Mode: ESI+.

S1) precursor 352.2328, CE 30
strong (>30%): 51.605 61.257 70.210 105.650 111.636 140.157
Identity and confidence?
Best ion formula, uncertain: C16H34NO7+. This ion alone may not settle the call. Much of the strong signal is not assigned to this ion. RT 1104 s.

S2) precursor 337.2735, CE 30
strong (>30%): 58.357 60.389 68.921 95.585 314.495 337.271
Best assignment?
Composition C21H37O3+; not identified further. May be an in-source fragment. Much of the strong signal is not assigned to this ion. RT 1104 s.

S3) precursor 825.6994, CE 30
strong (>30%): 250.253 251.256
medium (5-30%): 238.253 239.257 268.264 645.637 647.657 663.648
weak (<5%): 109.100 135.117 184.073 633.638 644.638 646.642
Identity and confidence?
Lipid HexCer 43:2;O2 (C49H93NO8, [M+H]+); chains and positions are not fixed. The selected precursor is its M+1 isotope peak. Confidence 0.90. RT 1105 s.

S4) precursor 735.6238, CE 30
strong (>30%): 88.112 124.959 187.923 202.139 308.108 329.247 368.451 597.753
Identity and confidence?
Best ion formula, uncertain: C44H83N2O6+. This ion alone may not settle the call. Much of the strong signal is not assigned to this ion. RT 1105 s.

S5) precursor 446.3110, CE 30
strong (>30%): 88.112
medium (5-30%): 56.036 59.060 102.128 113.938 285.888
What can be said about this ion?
Small ions: 102.128 C6H16N+, 88.112 C5H14N+, 59.060 C2H7N2+. The spectrum may be mixed. RT 1105 s.

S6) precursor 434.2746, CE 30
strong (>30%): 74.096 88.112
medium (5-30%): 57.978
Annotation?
Best ion formula, uncertain: C21H40NO8+. Confidence 0.51. The spectrum may be mixed. RT 1105 s.
Peaks: m/z 88.112 C5H14N+ | m/z 74.096 C4H12N+

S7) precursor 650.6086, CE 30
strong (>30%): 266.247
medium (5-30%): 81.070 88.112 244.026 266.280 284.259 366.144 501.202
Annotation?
Formula candidates: C41H80NO4+ (score 0.85, explains 54%). Under C41H80NO4+: fragment formulas: 266.247 C17H32NO+, 88.112 C5H14N+, 81.070 C6H9+. RT 1106 s.

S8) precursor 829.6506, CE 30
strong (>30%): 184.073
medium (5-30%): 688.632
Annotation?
Best ion formula, uncertain: C47H91NO8P+. The selected precursor is its M+1 isotope peak. Confidence 0.87. The spectrum may be mixed. RT 1106 s.

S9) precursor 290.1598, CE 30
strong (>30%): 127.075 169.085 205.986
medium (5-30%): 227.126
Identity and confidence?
Composition C13H24NO6+; not identified further. A better scan would help confirm this. Confidence 0.94. The spectrum may be mixed. RT 1106 s.
Peaks: m/z 169.085 C9H13O3+ | m/z 127.075 C7H11O2+

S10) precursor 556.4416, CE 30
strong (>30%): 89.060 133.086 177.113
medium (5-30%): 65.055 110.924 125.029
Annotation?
[M+NH4]+ of C28H58O9; a weak lead is Octaethylene glycol monododecyl ether, CCCCCCCCCCCCOCCOCCOCCOCCOCCOCCOCCOCCO or something close to it. Likely class: Organooxygen compounds. Confidence 0.52. RT 1106 s.
Peaks: m/z 133.086 C6H13O3+ | m/z 89.060 C4H9O2+
Possible structures for C28H58O9 [M+NH4]+ (probability): Octaethylene glycol monododecyl ether, CCCCCCCCCCCCOCCOCCOCCOCCOCCOCCOCCOCCO 44% | other 56%

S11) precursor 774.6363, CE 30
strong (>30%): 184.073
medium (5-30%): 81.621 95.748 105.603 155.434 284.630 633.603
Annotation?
A weak lead: PC O-36:1, C44H88NO7P, [M+H]+. A better scan would help confirm this. Confidence 0.67. RT 1106 s.
Peaks: m/z 184.073 C5H15NO4P+

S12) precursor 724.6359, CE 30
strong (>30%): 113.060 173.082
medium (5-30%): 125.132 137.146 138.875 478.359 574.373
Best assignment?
Small ions: 173.082 C9H9N4+, 125.132 C9H17+, 113.060 C6H9O2+. RT 1106 s.

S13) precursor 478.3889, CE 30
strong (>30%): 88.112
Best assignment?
Composition C29H52NO4+; not identified further. Likely class: Steroids and steroid derivatives. Confidence 0.94. RT 1107 s.
Peaks: m/z 88.112 C5H14N+

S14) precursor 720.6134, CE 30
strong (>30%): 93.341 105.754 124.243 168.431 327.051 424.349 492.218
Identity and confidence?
Composition C44H82NO6+; not identified further. A better scan would help confirm this. Much of the strong signal is not assigned to this ion. RT 1107 s.

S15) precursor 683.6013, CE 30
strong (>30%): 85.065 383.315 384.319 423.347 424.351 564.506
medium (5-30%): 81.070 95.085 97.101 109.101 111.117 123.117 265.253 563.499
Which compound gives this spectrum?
Composition C41H80NO6+; not identified further. The selected precursor is its M+1 isotope peak. RT 1107 s.

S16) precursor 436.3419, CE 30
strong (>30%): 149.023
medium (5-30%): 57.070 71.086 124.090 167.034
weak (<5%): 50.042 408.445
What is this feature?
Likely formula C26H42O4 ([M+NH4]+, ion C26H46NO4+). Confidence 0.93. RT 1109 s.
Peaks: m/z 167.034 C8H7O4+ | m/z 149.023 C8H5O3+ | m/z 71.086 C5H11+ | m/z 57.070 C4H9+
Possible structures for C26H42O4 [M+NH4]+ (probability): Dinonyl phthalate, CCCCCCCCCOC(=O)c1ccccc1C(=O)OCCCCCCCCC 11% | Octyl decyl phthalate, CCCCCCCCCCOC(=O)c1ccccc1C(=O)OCCCCCCCC 5% | 1-O-heptyl 2-O-undecyl benzene-1,2-dicarboxylate, CCCCCCCCCCCOC(=O)c1ccccc1C(=O)OCCCCCCC 4% | bis(2-ethylheptyl) benzene-1,2-dicarboxylate, CCCCCC(CC)COC(=O)c1ccccc1C(=O)OCC(CC)CCCCC 3% | other 77%

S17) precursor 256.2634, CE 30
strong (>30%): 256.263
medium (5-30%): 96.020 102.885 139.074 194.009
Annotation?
Best ion formula, uncertain: C16H34NO+. RT 1109 s.

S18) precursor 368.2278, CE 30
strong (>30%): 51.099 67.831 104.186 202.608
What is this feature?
Best ion formula, uncertain: C16H34NO8+. This ion alone may not settle the call. Much of the strong signal is not assigned to this ion. RT 1110 s.

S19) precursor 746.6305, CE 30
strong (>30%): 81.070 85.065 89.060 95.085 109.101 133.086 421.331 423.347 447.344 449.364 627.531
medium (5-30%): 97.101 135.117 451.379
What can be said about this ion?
Composition C46H84NO6+; not identified further. Confidence 0.99. RT 1111 s.
Peaks: m/z 423.347 C26H47O4+ | m/z 421.331 C26H45O4+ | m/z 135.117 C10H15+ | m/z 109.101 C8H13+ | m/z 97.101 C7H13+ | m/z 95.085 C7H11+ | m/z 85.065 C5H9O+ | m/z 81.070 C6H9+

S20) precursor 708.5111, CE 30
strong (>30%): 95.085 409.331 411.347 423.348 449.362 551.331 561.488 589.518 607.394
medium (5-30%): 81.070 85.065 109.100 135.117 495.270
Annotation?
Small ions: 95.085 C7H11+, 85.065 C5H9O+, 81.070 C6H9+. Formula candidates: C44H71NO4P+ (score 0.26, explains 79%). The spectrum may be mixed. RT 1111 s.

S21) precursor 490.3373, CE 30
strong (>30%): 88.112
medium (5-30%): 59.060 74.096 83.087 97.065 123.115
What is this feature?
Small ions: 97.065 C6H9O+, 88.112 C5H14N+, 74.096 C4H12N+, 59.060 C2H7N2+. The spectrum may be mixed. RT 1111 s.

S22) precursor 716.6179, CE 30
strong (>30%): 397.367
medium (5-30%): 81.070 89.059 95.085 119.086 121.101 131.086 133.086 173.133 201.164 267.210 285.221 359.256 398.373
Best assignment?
Likely formula C45H78O5 ([M+NH4]+, ion C45H82NO5+). Confidence 0.90. RT 1111 s.
Peaks: m/z 397.367 C25H49O3+ | m/z 285.221 C20H29O+ | m/z 267.210 C20H27+ | m/z 173.133 C13H17+ | m/z 131.086 C10H11+ | m/z 121.101 C9H13+ | m/z 119.086 C9H11+ | m/z 95.085 C7H11+ | m/z 81.070 C6H9+

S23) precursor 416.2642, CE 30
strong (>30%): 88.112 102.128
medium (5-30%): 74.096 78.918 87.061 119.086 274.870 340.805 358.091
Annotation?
Small ions: 119.086 C9H11+, 102.128 C6H16N+, 88.112 C5H14N+, 74.096 C4H12N+. The spectrum may be mixed. RT 1111 s.

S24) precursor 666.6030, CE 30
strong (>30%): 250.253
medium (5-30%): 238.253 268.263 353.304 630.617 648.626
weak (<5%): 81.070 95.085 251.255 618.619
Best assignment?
Best ion formula, uncertain: C41H80NO5+. Confidence 0.64. The spectrum may be mixed. RT 1112 s.
Peaks: m/z 353.304 C22H41O3+ | m/z 268.263 C17H34NO+ | m/z 250.253 C17H32N+ | m/z 238.253 C16H32N+
Possible structures for C41H79NO5 [M+H]+ (probability): CCCCCCCCCCCCC=CC(O)C(CO)NC(=O)CCCCCCCCCCCOC(=O)CCCCCCCCCCC (in silico) 7% | CCCCCCCCCCCCC=CC(O)C(CO)NC(=O)CCCCCCCCCCCCCOC(=O)CCCCCCCCC (in silico) 3% | other 90%

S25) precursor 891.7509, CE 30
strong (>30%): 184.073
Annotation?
A weak lead: PC 42:0, C50H100NO8P, [M+NH4]+. Confidence 0.65. RT 1112 s.
Peaks: m/z 184.073 C5H15NO4P+

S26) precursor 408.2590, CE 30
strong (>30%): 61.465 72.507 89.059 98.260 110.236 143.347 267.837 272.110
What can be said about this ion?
Best ion formula, uncertain: C19H38NO8+. A better scan would help confirm this. Much of the strong signal is not assigned to this ion. RT 1112 s.

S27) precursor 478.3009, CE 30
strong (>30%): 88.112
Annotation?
Small ions: 88.112 C5H14N+. Formula candidates: C23H44NO9+ (score 0.77, explains 69%). The spectrum may be mixed. RT 1112 s.

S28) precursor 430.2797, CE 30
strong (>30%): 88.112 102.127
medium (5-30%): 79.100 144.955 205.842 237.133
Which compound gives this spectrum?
Small ions: 102.127 C6H16N+, 88.112 C5H14N+. The spectrum may be mixed. RT 1112 s.

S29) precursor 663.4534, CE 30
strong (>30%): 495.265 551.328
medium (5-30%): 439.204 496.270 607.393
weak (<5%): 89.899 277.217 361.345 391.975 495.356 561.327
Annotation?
[M+H]+ of C42H63O4P, probably Tris(2,4-di-tert-butylphenyl)phosphate, CC(C)(C)c1ccc(OP(=O)(Oc2ccc(C(C)(C)C)cc2C(C)(C)C)Oc2ccc(C(C)(C)C)cc2C(C)(C)C)c(C(C)(C)C)c1. Likely class: Organic phosphoric acids and derivatives. Confidence 0.81. RT 1113 s.
Peaks: m/z 551.328 C34H48O4P+ | m/z 495.265 C30H40O4P+
Possible structures for C42H63O4P [M+H]+ (probability): Tris(2,4-di-tert-butylphenyl)phosphate, CC(C)(C)c1ccc(OP(=O)(Oc2ccc(C(C)(C)C)cc2C(C)(C)C)Oc2ccc(C(C)(C)C)cc2C(C)(C)C)c(C(C)(C)C)c1 81% | other 19%

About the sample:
Species: Caenorhabditis elegans
Mass spectrometer: Thermo Orbitrap ID-X Tribrid
Sample metadata: genotype: wild type; material: whole worms (day 1 adults); medium: NGM plates with OP50, 51 mM NaCl; method: positive mode lipidomics, C18; time: day 1 adult; chromatography: Reversed phase; Thermo Accucore Vanquish C18+ UHPLC (100 x 2.1mm, 1.5um)
Study: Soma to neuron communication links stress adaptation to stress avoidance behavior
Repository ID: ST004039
